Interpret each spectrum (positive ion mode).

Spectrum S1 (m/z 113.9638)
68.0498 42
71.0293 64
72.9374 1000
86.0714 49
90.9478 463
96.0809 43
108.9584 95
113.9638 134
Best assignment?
Reads as iron adduct ion (FeC2H4NO+). (p = 0.97). It comes off at 1.1 min.

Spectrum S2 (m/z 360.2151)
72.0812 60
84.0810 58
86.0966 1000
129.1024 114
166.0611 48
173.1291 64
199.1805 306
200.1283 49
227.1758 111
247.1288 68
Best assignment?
Ion C16H30N3O6+, likely [M+H]+ of C16H29N3O6; structure open. (p = 0.98). It comes off at 1.1 min.
Fragment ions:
  247.1288 = C10H19N2O5+
  227.1758 = C12H23N2O2+
  200.1283 = C10H18NO3+
  199.1805 = C11H23N2O+
  173.1291 = C8H17N2O2+
  166.0611 = C7H8N3O2+
  129.1024 = C6H13N2O+
  86.0966 = C5H12N+
  84.0810 = C5H10N+
  72.0812 = C4H10N+
Structure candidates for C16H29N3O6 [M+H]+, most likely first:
  11% Ile-Ile-Asp, CCC(C)C(N)C(=O)NC(C(=O)NC(CC(=O)O)C(=O)O)C(C)CC
  9% Ile-Leu-Asp, CCC(C)C(N)C(=O)NC(CC(C)C)C(=O)NC(CC(=O)O)C(=O)O
  8% Leu-Ile-Asp, CCC(C)C(NC(=O)C(N)CC(C)C)C(=O)NC(CC(=O)O)C(=O)O
  6% Leu-Leu-Asp, CC(C)CC(N)C(=O)NC(CC(C)C)C(=O)NC(CC(=O)O)C(=O)O
  66% other

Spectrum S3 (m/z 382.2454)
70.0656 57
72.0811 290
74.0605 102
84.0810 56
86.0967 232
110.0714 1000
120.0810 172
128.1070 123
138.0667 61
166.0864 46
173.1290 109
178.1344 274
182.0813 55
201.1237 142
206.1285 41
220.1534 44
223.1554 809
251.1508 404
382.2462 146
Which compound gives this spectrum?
Tentatively CCC(C)C(NC(=O)C(Cc1cnc[nH]1)NC(=O)C(N)CC(C)C)C(=O)O or a related isomer (C18H31N5O4, [M+H]+). Likely class: Polypeptides. (p = 0.52). It comes off at 1.2 min.
Fragment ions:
  382.2462 = C18H32N5O4+ (precursor)
  251.1508 = C12H19N4O2+
  223.1554 = C11H19N4O+
  206.1285 = C11H16N3O+
  201.1237 = C9H17N2O3+
  182.0813 = C9H12NO3+
  178.1344 = C10H16N3+
  173.1290 = C8H17N2O2+
  166.0864 = C9H12NO2+
  138.0667 = C6H8N3O+
  128.1070 = C7H14NO+
  120.0810 = C8H10N+
  110.0714 = C5H8N3+
  86.0967 = C5H12N+
  84.0810 = C5H10N+
  74.0605 = C3H8NO+
  72.0811 = C4H10N+
  70.0656 = C4H8N+

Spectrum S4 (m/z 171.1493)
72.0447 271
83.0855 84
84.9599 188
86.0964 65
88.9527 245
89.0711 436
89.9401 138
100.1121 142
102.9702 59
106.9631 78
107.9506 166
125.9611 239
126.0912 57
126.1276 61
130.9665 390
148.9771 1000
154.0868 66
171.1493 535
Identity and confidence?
Best ion formula, uncertain: C9H19N2O+. Some main peaks are unassigned, so the spectrum may be mixed. It comes off at 1.2 min.

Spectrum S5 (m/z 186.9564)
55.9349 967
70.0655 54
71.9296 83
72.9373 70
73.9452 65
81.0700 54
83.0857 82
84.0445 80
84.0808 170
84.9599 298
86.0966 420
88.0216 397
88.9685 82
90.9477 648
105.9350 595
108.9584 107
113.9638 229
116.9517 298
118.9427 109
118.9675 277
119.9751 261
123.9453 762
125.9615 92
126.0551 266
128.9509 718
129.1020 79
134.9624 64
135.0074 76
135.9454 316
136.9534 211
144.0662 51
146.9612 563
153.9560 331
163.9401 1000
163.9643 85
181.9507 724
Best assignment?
Likely inorganic or metal-containing ion. (p = 0.80). It comes off at 1.2 min.

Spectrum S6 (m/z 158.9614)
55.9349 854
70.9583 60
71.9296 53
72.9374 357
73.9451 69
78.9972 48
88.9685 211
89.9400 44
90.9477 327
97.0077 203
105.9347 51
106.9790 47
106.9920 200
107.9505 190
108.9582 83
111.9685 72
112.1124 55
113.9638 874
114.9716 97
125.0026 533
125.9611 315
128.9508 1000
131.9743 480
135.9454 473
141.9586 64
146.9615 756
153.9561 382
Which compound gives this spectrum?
Likely inorganic or metal-containing ion. (p = 0.80). It comes off at 1.2 min.

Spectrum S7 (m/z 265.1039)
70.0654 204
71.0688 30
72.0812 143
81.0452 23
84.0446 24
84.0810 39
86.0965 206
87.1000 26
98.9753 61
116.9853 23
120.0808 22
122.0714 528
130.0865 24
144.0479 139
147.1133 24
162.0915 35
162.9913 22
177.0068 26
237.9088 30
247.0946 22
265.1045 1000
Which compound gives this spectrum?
Low-mass fragments fit 122.0714 C6H8N3+, 72.0812 C4H10N+, 70.0654 C4H8N+. Ranked ion formulas (unconfirmed): C10H13N6O3+ 0.10. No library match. It comes off at 1.2 min.

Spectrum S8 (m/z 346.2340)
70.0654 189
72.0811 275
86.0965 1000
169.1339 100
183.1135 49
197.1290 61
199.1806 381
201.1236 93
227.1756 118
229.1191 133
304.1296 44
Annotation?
Tentatively Leu-Thr-Ile, CCC(C)C(NC(=O)C(NC(=O)C(N)CC(C)C)C(C)O)C(=O)O or a related isomer (C16H31N3O5, [M+H]+). Likely class: Polypeptides. (p = 0.51). It comes off at 1.2 min.
Fragment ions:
  229.1191 = C10H17N2O4+
  227.1756 = C12H23N2O2+
  201.1236 = C9H17N2O3+
  199.1806 = C11H23N2O+
  197.1290 = C10H17N2O2+
  183.1135 = C9H15N2O2+
  169.1339 = C9H17N2O+
  86.0965 = C5H12N+
  72.0811 = C4H10N+
  70.0654 = C4H8N+

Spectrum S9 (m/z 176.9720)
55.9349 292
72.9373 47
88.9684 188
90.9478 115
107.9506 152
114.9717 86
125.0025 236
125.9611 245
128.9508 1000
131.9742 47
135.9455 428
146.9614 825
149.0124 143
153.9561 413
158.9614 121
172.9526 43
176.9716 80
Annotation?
Likely inorganic or metal-containing ion. (p = 0.80). It comes off at 1.2 min.

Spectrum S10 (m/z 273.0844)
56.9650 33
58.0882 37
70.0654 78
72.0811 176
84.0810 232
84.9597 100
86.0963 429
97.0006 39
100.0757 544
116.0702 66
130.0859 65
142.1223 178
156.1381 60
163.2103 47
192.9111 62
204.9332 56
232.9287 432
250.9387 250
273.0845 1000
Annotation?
Ion formula C12H14N2NaO4+; adduct and structure open. Another ion of the same compound would help confirm this. It comes off at 1.2 min.

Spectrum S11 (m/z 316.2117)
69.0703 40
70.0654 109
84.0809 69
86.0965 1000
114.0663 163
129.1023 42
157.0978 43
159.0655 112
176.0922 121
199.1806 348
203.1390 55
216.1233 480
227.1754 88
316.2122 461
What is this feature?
[M+H]+ of C16H29NO5; best candidate, uncertain: COC(=O)CCC(=O)OCCN1C(C)(C)CC(O)CC1(C)C. (p = 0.55). It comes off at 1.2 min.
Fragment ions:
  316.2122 = C16H30NO5+ (precursor)
  216.1233 = C10H18NO4+
  176.0922 = C7H14NO4+
  159.0655 = C7H11O4+
  86.0965 = C5H12N+
  84.0809 = C5H10N+
  70.0654 = C4H8N+
  69.0703 = C5H9+
Structure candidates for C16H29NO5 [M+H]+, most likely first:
  55% COC(=O)CCC(=O)OCCN1C(C)(C)CC(O)CC1(C)C
  4% C=C(CC(=O)OC)OOCCN1C(C)(C)CC(O)CC1(C)C
  41% other

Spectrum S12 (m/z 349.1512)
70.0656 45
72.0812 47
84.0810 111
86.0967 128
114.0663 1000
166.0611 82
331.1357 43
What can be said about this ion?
Low-mass fragments fit 114.0663 C4H8N3O+, 86.0967 C5H12N+, 84.0810 C5H10N+. Ranked ion formulas (unconfirmed): C16H21N4O5+ 0.27. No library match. It comes off at 1.2 min.

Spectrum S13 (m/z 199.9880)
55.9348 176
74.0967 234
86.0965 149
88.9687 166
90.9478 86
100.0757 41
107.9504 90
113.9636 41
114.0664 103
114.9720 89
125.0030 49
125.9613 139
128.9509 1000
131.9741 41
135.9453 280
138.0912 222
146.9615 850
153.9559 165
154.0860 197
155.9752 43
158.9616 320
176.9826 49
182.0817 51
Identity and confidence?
Likely inorganic or metal-containing ion. (p = 0.80). It comes off at 1.2 min.

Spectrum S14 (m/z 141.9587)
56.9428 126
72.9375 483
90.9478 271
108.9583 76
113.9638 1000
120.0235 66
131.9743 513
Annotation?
Likely inorganic or metal-containing ion. (p = 0.80). It comes off at 1.2 min.

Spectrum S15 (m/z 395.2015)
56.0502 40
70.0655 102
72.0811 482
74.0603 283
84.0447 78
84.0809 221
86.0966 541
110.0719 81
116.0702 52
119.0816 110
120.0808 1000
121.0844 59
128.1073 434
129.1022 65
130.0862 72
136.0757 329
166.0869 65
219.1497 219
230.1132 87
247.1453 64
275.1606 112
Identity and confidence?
Low-mass fragments fit 166.0869 C9H12NO2+, 136.0757 C8H10NO+, 130.0862 C6H12NO2+, 128.1073 C7H14NO+, 120.0808 C8H10N+, 119.0816 C4H11N2O2+, 116.0702 C5H10NO2+, 86.0966 C5H12N+, 84.0809 C5H10N+, 84.0447 C4H6NO+, 74.0603 C3H8NO+, 72.0811 C4H10N+, 70.0655 C4H8N+. No confident formula. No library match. It comes off at 1.2 min.

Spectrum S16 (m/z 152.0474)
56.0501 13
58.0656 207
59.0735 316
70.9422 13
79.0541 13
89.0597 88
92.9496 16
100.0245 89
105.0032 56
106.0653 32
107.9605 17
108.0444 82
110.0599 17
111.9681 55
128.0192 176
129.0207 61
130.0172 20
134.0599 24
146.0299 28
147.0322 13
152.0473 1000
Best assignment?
Low-mass fragments fit 108.0444 C6H6NO+, 89.0597 C4H9O2+, 58.0656 C3H8N+. No confident formula. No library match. It comes off at 1.2 min.
